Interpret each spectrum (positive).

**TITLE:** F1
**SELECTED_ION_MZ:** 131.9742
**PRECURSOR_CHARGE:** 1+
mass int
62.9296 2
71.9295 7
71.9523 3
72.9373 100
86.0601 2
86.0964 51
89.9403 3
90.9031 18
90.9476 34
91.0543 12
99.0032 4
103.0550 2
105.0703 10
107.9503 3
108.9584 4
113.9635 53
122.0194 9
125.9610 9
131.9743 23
Likely inorganic or metal-containing ion. Retention time: 176 s.

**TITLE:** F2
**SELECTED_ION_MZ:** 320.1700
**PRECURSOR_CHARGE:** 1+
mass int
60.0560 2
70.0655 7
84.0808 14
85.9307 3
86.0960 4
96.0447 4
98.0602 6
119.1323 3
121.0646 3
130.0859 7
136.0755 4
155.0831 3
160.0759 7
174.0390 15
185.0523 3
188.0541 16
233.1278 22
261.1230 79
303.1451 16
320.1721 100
Main product ions: 303.1451 C15H19N4O3+, 261.1230 C14H17N2O3+, 233.1278 C13H17N2O2+, 84.0808 C5H10N+. [M+H]+ of C15H21N5O3; a weak lead is N=C(N)NCCCC1NC(=O)C(Cc2ccc(O)cc2)NC1=O or something close to it. Retention time: 27 s.
Ranked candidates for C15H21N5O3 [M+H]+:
- 0.68 N=C(N)NCCCC1NC(=O)C(Cc2ccc(O)cc2)NC1=O
- 0.32 something else

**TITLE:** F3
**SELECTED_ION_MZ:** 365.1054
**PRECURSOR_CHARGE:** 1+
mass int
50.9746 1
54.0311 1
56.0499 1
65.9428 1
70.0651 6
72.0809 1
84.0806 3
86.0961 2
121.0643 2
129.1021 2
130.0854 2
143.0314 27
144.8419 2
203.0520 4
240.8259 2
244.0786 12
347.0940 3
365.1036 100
Mass differences fit H2O to 347.0940, C6H10O5 to 203.0520. Low-mass fragments fit 129.1021 C6H13N2O+, 86.0961 C5H12N+, 84.0806 C5H10N+, 72.0809 C4H10N+, 70.0651 C4H8N+. Possible markers: 70.0651 (proline immonium). Retention time: 26 s.

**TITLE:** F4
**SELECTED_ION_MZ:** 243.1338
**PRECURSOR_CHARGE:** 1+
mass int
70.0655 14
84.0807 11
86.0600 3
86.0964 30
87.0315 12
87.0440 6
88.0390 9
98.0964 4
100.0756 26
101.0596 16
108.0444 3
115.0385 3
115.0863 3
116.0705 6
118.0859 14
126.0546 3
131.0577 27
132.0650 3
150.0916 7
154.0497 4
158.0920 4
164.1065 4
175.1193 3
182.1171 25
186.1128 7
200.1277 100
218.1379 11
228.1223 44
Main product ions: 200.1277 C10H18NO3+, 100.0756 C5H10NO+, 86.0964 C5H12N+. Ion formula probably C11H19N2O4+. Retention time: 29 s.

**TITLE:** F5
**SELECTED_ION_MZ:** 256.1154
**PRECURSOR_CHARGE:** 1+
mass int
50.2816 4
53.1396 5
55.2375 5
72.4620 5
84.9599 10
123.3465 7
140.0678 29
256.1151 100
Ion formula probably C10H19NNaO5+. A better scan would help confirm this. Retention time: 106 s.

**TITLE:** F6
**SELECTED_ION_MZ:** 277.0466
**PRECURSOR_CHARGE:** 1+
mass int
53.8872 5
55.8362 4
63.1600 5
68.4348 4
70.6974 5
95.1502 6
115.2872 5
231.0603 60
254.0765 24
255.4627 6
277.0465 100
The ion is C15H10NaO4+. Another ion of the same compound would help confirm this. Retention time: 220 s.

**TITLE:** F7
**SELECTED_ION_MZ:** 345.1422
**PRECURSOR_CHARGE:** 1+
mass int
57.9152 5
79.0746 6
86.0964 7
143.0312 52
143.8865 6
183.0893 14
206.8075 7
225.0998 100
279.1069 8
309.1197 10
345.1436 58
Peaks explained: 225.0998 C12H14N2NaO+, 183.0893 C10H12N2Na+, 143.0312 C4H8NaO4+, 86.0964 C5H12N+. C16H22N2NaO5+; most likely C16H22N2O5 as [M+Na]+. No structure assigned. Retention time: 64 s.
Ranked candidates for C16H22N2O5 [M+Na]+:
- 0.14 O=CC(NCCc1c[nH]c2ccccc12)C(O)C(O)C(O)CO (in silico)
- 0.86 something else

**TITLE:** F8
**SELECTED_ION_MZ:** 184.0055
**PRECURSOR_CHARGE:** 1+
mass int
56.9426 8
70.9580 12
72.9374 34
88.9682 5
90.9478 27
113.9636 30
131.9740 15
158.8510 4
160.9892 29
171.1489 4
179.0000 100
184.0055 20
Likely inorganic or metal-containing ion. Retention time: 67 s.

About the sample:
Sample origin: Rattus
Acquired on: Q Exactive
Preparation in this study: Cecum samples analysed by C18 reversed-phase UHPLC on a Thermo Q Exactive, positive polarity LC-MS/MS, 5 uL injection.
Material: cecum
Method: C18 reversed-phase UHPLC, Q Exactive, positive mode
Study: SEED - Rat Cecum
Repository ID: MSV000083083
